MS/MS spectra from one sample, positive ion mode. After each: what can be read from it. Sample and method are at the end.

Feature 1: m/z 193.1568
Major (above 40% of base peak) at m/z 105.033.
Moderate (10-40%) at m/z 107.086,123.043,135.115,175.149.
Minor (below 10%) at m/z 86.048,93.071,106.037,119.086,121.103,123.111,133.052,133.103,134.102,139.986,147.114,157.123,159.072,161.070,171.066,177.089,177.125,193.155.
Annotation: Ion formula probably C13H21O+. This scan alone may not settle the call. Observed at 3.8 min.

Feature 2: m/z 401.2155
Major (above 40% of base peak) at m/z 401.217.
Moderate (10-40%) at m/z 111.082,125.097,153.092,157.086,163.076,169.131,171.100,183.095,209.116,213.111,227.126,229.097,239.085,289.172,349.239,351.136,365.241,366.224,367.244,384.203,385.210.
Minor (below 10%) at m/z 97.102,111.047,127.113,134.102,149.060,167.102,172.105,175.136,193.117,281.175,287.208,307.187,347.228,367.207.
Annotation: Ion formula probably C20H33O8+. This scan alone may not settle the call. Observed at 4.0 min.

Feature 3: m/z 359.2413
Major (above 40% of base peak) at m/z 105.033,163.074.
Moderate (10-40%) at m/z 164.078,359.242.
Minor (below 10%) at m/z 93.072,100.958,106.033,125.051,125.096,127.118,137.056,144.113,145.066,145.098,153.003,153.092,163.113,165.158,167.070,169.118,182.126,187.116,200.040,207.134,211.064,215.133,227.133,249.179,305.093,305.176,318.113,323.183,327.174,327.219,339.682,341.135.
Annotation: Ion formula probably C19H35O6+. Observed at 3.9 min.
Peak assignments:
  105.033 C7H5O+
  125.096 C8H13O+
  163.074 C10H11O2+ loss of C9H24O4
  359.242 C19H35O6+ (precursor)

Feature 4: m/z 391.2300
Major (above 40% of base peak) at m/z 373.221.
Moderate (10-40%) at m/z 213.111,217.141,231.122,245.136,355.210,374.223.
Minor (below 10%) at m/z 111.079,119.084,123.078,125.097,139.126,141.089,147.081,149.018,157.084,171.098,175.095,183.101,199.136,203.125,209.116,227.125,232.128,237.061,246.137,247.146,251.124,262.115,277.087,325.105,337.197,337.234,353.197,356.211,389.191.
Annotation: Ion formula probably C19H35O8+. Observed at 3.9 min.
Peak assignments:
  111.079 C7H11O+
  125.097 C8H13O+
  157.084 C8H13O3+
  183.101 C10H15O3+
  203.125 C10H19O4+ loss of C9H16O4
  213.111 C11H17O4+ loss of C8H18O4
  217.141 C11H21O4+ loss of C8H14O4
  227.125 C12H19O4+ loss of C7H16O4
  231.122 C11H19O5+ loss of C8H16O3
  245.136 C12H21O5+ loss of C7H14O3
  355.210 C19H31O6+ loss of 2 H2O
  373.221 C19H33O7+ loss of H2O

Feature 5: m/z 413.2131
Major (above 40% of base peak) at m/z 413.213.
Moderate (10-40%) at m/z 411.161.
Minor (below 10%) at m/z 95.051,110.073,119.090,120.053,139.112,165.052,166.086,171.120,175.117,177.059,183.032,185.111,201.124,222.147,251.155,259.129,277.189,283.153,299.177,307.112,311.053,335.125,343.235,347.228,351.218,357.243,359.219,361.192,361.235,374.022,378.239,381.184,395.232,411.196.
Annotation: Composition C19H34NaO8+; not identified further. This ion alone may not settle the call. Observed at 3.9 min.

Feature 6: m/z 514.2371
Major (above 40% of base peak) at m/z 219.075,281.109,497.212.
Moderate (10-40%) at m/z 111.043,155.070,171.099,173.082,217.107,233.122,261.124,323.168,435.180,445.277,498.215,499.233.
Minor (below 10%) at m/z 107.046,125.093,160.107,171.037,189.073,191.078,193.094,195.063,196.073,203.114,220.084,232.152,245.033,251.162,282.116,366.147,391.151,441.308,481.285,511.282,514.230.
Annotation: Ion formula probably C23H36N3O10+. This scan alone may not settle the call. Observed at 3.9 min.
Peak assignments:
  111.043 C6H7O2+
  155.070 C8H11O3+
  160.107 C6H14N3O2+
  171.099 C9H15O3+
  189.073 C8H13O5+
  195.063 C10H11O4+
  217.107 C10H17O5+
  219.075 C11H11N2O3+
  220.084 C14H10N3+
  232.152 C11H22NO4+
  281.109 C13H17N2O5+
  323.168 C14H27O8+ loss of C9H9N3O2
  497.212 C23H33N2O10+ loss of NH3

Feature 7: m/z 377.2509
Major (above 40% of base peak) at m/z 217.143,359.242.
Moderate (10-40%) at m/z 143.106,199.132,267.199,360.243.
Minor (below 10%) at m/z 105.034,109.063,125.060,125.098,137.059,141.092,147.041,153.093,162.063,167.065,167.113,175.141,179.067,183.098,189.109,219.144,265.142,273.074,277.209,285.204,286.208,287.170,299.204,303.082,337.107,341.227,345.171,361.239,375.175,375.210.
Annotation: Ion formula probably C19H37O7+. Observed at 3.9 min.
Peak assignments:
  105.034 C7H5O+
  109.063 C7H9O+
  125.060 C7H9O2+
  141.092 C8H13O2+
  143.106 C8H15O2+
  179.067 C10H11O3+ loss of C9H26O4
  189.109 C9H17O4+ loss of C10H20O3
  199.132 C11H19O3+ loss of C8H18O4
  217.143 C11H21O4+ loss of C8H16O3
  285.204 C16H29O4+ loss of C3H8O3
  341.227 C19H33O5+ loss of 2 H2O
  359.242 C19H35O6+ loss of H2O

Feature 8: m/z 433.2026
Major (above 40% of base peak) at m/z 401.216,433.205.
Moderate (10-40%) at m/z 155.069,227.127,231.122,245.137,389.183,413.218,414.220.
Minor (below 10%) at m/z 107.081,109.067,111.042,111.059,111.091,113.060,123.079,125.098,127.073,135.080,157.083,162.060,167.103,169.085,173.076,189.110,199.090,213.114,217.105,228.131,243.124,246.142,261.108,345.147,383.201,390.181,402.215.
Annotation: Ion formula probably C20H33O10+. This scan alone may not settle the call. Observed at 4.1 min.
Peak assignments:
  111.042 C6H7O2+
  113.060 C6H9O2+
  123.079 C8H11O+
  127.073 C7H11O2+
  135.080 C9H11O+
  155.069 C8H11O3+
  157.083 C8H13O3+
  169.085 C9H13O3+
  189.110 C9H17O4+
  217.105 C10H17O5+
  227.127 C12H19O4+
  231.122 C11H19O5+
  243.124 C12H19O5+ loss of C8H14O5
  245.137 C12H21O5+ loss of C8H12O5
  389.183 C18H29O9+ loss of C2H4O
  433.205 C20H33O10+ (precursor)
Structure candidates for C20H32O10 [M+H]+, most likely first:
  1,4,7,14,17,20-hexaoxacyclohexacosane-8,13,21,26-tetrone, O=C1CCCCC(=O)OCCOCCOC(=O)CCCCC(=O)OCCOCCO1 0.31
  not listed 0.69

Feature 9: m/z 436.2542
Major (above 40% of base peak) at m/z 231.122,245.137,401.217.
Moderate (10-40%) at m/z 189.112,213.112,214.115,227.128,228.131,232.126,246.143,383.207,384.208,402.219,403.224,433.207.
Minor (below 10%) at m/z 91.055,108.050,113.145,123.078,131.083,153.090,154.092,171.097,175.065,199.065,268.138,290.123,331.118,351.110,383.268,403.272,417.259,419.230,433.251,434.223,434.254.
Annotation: Ion formula probably C20H38NO9+. Observed at 4.0 min.
Peak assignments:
  91.055 C7H7+
  123.078 C8H11O+
  153.090 C9H13O2+
  189.112 C9H17O4+
  213.112 C11H17O4+
  227.128 C12H19O4+
  231.122 C11H19O5+
  245.137 C12H21O5+ loss of C8H17NO4
  268.138 C10H22NO7+ loss of C10H16O2
  290.123 C12H20NO7+ loss of C8H18O2
  383.207 C20H31O7+ loss of 2 H2O + NH3
  401.217 C20H33O8+ loss of H2O + NH3
  419.230 C20H35O9+ loss of NH3

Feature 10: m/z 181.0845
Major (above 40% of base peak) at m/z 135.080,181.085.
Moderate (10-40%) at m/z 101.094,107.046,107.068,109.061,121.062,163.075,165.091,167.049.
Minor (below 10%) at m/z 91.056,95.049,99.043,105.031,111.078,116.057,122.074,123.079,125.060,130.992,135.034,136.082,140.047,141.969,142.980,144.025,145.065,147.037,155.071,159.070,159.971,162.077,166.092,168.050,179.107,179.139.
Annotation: C10H13O3+; most likely C10H12O3 as [M+H]+. No structure assigned. Observed at 3.7 min.
Peak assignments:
  95.049 C6H7O+ loss of C4H6O2
  99.043 C5H7O2+ loss of C5H6O
  105.031 C7H5O+ loss of C3H8O2
  111.078 C7H11O+ loss of C3H2O2
  121.062 C8H9O+ loss of C2H4O2
  123.079 C8H11O+ loss of C2H2O2
  125.060 C7H9O2+ loss of C3H4O
  135.080 C9H11O+ loss of CH2O2
  145.065 C10H9O+ loss of 2 H2O
  155.071 C8H11O3+ loss of C2H2
  163.075 C10H11O2+ loss of H2O
  181.085 C10H13O3+ (precursor)
Structure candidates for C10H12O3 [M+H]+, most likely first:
  Ethyl (R)-(-)-mandelate, CCOC(=O)C(O)c1ccccc1 0.47
  not listed 0.53

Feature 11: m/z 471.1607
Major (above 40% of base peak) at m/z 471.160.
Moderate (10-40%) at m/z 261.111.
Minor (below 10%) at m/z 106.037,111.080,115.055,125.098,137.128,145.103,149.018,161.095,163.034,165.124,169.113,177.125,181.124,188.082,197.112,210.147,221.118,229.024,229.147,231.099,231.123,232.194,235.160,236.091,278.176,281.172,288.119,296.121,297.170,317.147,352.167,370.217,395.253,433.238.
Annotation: C20H32KO10+; most likely C20H32O10 as [M+K]+. No structure assigned. This ion alone may not settle the call. Observed at 4.0 min.
Peak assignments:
  111.080 C7H11O+
  115.055 C9H7+
  161.095 C11H13O+
  177.125 C12H17O+
  221.118 C13H17O3+
  229.024 C11H10KO3+
  231.123 C11H19O5+
  261.111 C10H22KO5+
  281.172 C16H25O4+ loss of C4H7KO6
  297.170 C16H25O5+ loss of C4H7KO5
  317.147 C17H26KO3+ loss of C3H6O7
  471.160 C20H32KO10+ (precursor)

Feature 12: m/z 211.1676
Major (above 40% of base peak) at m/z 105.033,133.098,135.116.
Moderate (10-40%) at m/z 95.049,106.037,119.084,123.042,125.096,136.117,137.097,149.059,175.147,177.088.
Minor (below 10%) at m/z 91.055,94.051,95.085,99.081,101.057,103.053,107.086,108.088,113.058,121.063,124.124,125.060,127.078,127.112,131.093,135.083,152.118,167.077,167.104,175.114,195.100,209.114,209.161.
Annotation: Ion formula probably C13H23O2+. This scan alone may not settle the call. Observed at 3.8 min.

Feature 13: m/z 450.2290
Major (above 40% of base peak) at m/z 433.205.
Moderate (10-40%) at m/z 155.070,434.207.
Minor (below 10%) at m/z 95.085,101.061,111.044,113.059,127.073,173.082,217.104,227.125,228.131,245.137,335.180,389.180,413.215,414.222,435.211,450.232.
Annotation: Tentatively 1,4,7,14,17,20-hexaoxacyclohexacosane-8,13,21,26-tetrone, O=C1CCCCC(=O)OCCOCCOC(=O)CCCCC(=O)OCCOCCO1 (C20H32O10, [M+NH4]+). Observed at 4.1 min.
Peak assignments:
  111.044 C6H7O2+
  113.059 C6H9O2+
  155.070 C8H11O3+
  227.125 C12H19O4+
  245.137 C12H21O5+
  433.205 C20H33O10+ loss of NH3
  450.232 C20H36NO10+ (precursor)
Structure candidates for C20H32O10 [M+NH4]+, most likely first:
  1,4,7,14,17,20-hexaoxacyclohexacosane-8,13,21,26-tetrone, O=C1CCCCC(=O)OCCOCCOC(=O)CCCCC(=O)OCCOCCO1 0.51
  C1COC2COC3C(COC23)OCCOCCOC2COC3C(COC23)OCCO1 0.09
  not listed 0.40

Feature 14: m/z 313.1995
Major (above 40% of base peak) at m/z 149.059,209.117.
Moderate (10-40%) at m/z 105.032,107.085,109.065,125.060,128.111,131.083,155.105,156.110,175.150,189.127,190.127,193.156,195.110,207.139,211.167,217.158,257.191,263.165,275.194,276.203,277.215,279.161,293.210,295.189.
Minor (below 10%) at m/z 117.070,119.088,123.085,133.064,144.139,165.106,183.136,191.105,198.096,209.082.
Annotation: Tentatively Arteether, CCOC1OC2OC3(C)CCC4C(C)CCC(C1C)C24OO3 (C17H28O5, [M+H]+). Observed at 3.8 min.
Peak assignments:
  105.032 C7H5O+
  107.085 C8H11+
  109.065 C7H9O+
  117.070 C9H9+ loss of C8H20O5
  125.060 C7H9O2+ loss of C10H20O3
  133.064 C9H9O+ loss of C8H20O4
  149.059 C9H9O2+ loss of C8H20O3
  155.105 C9H15O2+ loss of C8H14O3
  183.136 C11H19O2+ loss of C6H10O3
  193.156 C13H21O+ loss of C4H8O4
  207.139 C13H19O2+ loss of C4H10O3
  209.117 C12H17O3+ loss of C5H12O2
  211.167 C13H23O2+ loss of C4H6O3
  217.158 C15H21O+ loss of C2H8O4
  263.165 C16H23O3+ loss of CH6O2
  295.189 C17H27O4+ loss of H2O
Structure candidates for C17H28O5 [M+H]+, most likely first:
  Arteether, CCOC1OC2OC3(C)CCC4C(C)CCC(C1C)C24OO3 0.58
  not listed 0.42

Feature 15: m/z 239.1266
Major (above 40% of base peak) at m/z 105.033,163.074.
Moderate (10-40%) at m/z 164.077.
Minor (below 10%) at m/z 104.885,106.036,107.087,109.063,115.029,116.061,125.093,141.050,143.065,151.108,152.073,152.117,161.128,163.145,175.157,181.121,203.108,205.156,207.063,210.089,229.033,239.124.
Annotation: C13H19O4+; most likely C13H18O4 as [M+H]+. No structure assigned. This scan alone may not settle the call. Observed at 3.9 min.
Peak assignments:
  105.033 C7H5O+ loss of C6H14O3
  107.087 C8H11+ loss of C5H8O4
  109.063 C7H9O+ loss of C6H10O3
  163.074 C10H11O2+ loss of C3H8O2
  181.121 C11H17O2+ loss of C2H2O2
  239.124 C13H19O4+ (precursor)
Structure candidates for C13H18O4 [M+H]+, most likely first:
  1-(2-hydroxypropoxy)propan-2-yl benzoate, CC(O)COCC(C)OC(=O)c1ccccc1 0.26
  3-(3-hydroxypropoxy)propyl benzoate, O=C(OCCCOCCCO)c1ccccc1 0.09
  2-(2-hydroxypropoxy)propyl benzoate, CC(O)COC(C)COC(=O)c1ccccc1 0.04
  1-(1-hydroxypropan-2-yloxy)propan-2-yl benzoate, CC(CO)OCC(C)OC(=O)c1ccccc1 0.04
  not listed 0.57

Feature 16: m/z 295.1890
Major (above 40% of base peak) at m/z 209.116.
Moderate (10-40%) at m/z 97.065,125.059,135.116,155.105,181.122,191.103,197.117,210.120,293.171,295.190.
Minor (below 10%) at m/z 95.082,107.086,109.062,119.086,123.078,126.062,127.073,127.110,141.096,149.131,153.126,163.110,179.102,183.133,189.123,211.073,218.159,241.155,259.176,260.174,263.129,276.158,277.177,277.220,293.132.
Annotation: Ion formula probably C17H27O4+. This scan alone may not settle the call. Observed at 3.8 min.
Peak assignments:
  97.065 C6H9O+ loss of C11H18O3
  107.086 C8H11+ loss of C9H16O4
  109.062 C7H9O+ loss of C10H18O3
  119.086 C9H11+ loss of C8H16O4
  123.078 C8H11O+ loss of C9H16O3
  125.059 C7H9O2+ loss of C10H18O2
  127.073 C7H11O2+ loss of C10H16O2
  127.110 C8H15O+ loss of C9H12O3
  135.116 C10H15+ loss of C7H12O4
  149.131 C11H17+ loss of C6H10O4
  153.126 C10H17O+ loss of C7H10O3
  155.105 C9H15O2+ loss of C8H12O2
  163.110 C11H15O+ loss of C6H12O3
  181.122 C11H17O2+ loss of C6H10O2
  191.103 C12H15O2+ loss of C5H12O2
  197.117 C11H17O3+ loss of C6H10O
  209.116 C12H17O3+ loss of C5H10O
  241.155 C17H21O+ loss of 3 H2O
  277.177 C17H25O3+ loss of H2O
  295.190 C17H27O4+ (precursor)

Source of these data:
Source: Homo sapiens
Acquired on: maXis
Material: skin swab
Project: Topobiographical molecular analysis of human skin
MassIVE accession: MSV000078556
